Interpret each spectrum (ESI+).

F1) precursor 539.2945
146.9815 19 C2H5NaO4P+ / 185.1145 81 C8H18NaO3+ / 191.0076 17 C4H9NaO5P+ / 247.0702 24 C8H17NaO5P+ / 265.0807 100 C8H19NaO6P+ / 266.0844 5 / 321.1433 20 C12H27NaO6P+ / 409.1955 95 C16H35NaO8P+ / 410.1990 8 / 539.2967 5 precursor
Result: Ion formula probably C23H49NaO10P+. (p = 0.58). RT = 1076 s

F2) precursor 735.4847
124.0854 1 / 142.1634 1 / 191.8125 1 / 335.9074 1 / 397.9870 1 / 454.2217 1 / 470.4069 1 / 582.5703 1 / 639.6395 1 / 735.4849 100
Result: Ion formula probably C36H72NaO13+. This ion alone may not settle the call. RT = 1080 s

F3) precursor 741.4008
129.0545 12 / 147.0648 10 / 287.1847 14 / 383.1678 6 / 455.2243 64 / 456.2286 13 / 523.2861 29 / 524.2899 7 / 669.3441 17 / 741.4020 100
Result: By mass alone: 147.0648 C6H11O4+, 129.0545 C6H9O3+. RT = 1084 s

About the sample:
MS platform: Q Exactive
This injection: run type: blank
Data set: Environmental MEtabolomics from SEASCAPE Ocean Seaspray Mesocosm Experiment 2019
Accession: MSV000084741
